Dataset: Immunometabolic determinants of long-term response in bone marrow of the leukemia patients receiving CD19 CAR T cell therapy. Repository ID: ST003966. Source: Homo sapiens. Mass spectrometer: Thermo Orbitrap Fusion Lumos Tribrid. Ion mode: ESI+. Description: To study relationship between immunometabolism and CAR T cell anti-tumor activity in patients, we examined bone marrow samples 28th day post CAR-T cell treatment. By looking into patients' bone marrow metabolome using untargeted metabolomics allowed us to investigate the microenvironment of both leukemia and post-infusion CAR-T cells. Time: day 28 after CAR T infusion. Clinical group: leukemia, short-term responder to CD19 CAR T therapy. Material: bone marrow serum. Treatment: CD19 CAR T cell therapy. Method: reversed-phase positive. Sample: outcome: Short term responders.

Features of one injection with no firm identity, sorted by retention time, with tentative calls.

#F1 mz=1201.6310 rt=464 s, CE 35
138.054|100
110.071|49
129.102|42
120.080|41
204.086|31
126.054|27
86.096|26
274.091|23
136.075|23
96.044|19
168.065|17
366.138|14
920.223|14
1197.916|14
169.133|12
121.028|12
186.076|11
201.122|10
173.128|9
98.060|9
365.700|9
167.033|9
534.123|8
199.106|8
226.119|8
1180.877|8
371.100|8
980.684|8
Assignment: By mass alone: 173.128 C8H17N2O2+, 169.133 C9H17N2O+, 168.065 C8H10NO3+, 138.054 C7H8NO2+, 136.075 C8H10NO+, 129.102 C6H13N2O+, 126.054 C6H8NO2+, 120.080 C8H10N+, 110.071 C5H8N3+, 98.060 C5H8NO+, 96.044 C5H6NO+, 86.096 C5H12N+.

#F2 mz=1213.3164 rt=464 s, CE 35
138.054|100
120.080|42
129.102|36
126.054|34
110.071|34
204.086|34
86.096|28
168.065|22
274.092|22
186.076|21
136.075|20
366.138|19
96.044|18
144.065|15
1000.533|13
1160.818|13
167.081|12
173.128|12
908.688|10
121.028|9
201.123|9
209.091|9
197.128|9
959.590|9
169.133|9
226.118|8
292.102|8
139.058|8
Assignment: By mass alone: 173.128 C8H17N2O2+, 169.133 C9H17N2O+, 168.065 C8H10NO3+, 167.081 C8H11N2O2+, 144.065 C6H10NO3+, 138.054 C7H8NO2+, 136.075 C8H10NO+, 129.102 C6H13N2O+, 126.054 C6H8NO2+, 120.080 C8H10N+, 110.071 C5H8N3+, 96.044 C5H6NO+, 86.096 C5H12N+.

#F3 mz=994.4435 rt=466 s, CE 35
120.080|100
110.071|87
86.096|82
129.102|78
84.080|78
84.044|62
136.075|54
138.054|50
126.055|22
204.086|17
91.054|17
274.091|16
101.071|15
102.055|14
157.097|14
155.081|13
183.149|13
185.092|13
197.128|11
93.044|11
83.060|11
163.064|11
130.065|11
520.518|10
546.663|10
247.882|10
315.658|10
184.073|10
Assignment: By mass alone: 157.097 C7H13N2O2+, 155.081 C7H11N2O2+, 138.054 C7H8NO2+, 136.075 C8H10NO+, 130.065 C9H8N+, 129.102 C6H13N2O+, 126.055 C6H8NO2+, 120.080 C8H10N+, 110.071 C5H8N3+, 102.055 C4H8NO2+, 101.071 C4H9N2O+, 93.044 C5H5N2+, 91.054 C7H7+, 86.096 C5H12N+, 84.080 C5H10N+, 84.044 C4H6NO+, 83.060 C4H7N2+.

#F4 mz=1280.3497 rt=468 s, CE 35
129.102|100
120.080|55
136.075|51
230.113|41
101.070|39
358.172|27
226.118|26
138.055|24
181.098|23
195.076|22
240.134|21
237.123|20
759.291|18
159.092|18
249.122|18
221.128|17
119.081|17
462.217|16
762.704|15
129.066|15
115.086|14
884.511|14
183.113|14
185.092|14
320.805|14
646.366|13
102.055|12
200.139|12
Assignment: By mass alone: 159.092 C10H11N2+, 138.055 C7H8NO2+, 136.075 C8H10NO+, 129.102 C6H13N2O+, 129.066 C5H9N2O2+, 120.080 C8H10N+, 119.081 C4H11N2O2+, 115.086 C5H11N2O+, 102.055 C4H8NO2+, 101.070 C4H9N2O+. The spectrum may be mixed.

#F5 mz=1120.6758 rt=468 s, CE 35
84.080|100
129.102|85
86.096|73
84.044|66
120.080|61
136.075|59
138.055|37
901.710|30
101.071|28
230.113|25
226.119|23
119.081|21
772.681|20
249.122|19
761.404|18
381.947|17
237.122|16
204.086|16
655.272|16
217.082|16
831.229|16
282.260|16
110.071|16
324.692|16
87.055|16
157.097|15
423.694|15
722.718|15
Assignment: By mass alone: 138.055 C7H8NO2+, 136.075 C8H10NO+, 129.102 C6H13N2O+, 120.080 C8H10N+, 119.081 C4H11N2O2+, 110.071 C5H8N3+, 101.071 C4H9N2O+, 87.055 C3H7N2O+, 86.096 C5H12N+, 84.080 C5H10N+, 84.044 C4H6NO+. The spectrum may be mixed.

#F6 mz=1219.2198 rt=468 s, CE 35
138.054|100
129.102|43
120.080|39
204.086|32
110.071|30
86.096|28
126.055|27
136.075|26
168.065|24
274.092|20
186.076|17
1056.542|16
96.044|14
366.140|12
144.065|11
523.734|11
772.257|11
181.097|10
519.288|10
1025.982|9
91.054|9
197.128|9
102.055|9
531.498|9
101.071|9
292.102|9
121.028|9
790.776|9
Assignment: By mass alone: 168.065 C8H10NO3+, 144.065 C6H10NO3+, 138.054 C7H8NO2+, 136.075 C8H10NO+, 129.102 C6H13N2O+, 126.055 C6H8NO2+, 120.080 C8H10N+, 110.071 C5H8N3+, 102.055 C4H8NO2+, 101.071 C4H9N2O+, 96.044 C5H6NO+, 91.054 C7H7+, 86.096 C5H12N+.

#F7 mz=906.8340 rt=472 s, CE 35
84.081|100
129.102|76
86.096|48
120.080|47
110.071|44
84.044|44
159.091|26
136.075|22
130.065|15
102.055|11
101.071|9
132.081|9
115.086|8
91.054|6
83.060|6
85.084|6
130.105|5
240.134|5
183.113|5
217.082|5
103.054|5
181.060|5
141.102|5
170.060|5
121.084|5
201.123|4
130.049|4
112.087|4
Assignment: By mass alone: 159.091 C10H11N2+, 136.075 C8H10NO+, 132.081 C9H10N+, 130.065 C9H8N+, 129.102 C6H13N2O+, 120.080 C8H10N+, 115.086 C5H11N2O+, 110.071 C5H8N3+, 103.054 C8H7+, 102.055 C4H8NO2+, 101.071 C4H9N2O+, 91.054 C7H7+, 86.096 C5H12N+, 84.081 C5H10N+, 84.044 C4H6NO+, 83.060 C4H7N2+.

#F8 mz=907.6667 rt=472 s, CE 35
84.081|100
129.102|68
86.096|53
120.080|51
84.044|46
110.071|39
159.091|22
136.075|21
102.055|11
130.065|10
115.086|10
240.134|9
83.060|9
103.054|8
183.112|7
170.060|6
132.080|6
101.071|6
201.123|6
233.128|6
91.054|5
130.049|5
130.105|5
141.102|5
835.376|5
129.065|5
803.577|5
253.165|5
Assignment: By mass alone: 159.091 C10H11N2+, 136.075 C8H10NO+, 132.080 C9H10N+, 130.065 C9H8N+, 130.049 C5H8NO3+, 129.102 C6H13N2O+, 120.080 C8H10N+, 115.086 C5H11N2O+, 110.071 C5H8N3+, 103.054 C8H7+, 102.055 C4H8NO2+, 101.071 C4H9N2O+, 91.054 C7H7+, 86.096 C5H12N+, 84.081 C5H10N+, 84.044 C4H6NO+, 83.060 C4H7N2+.
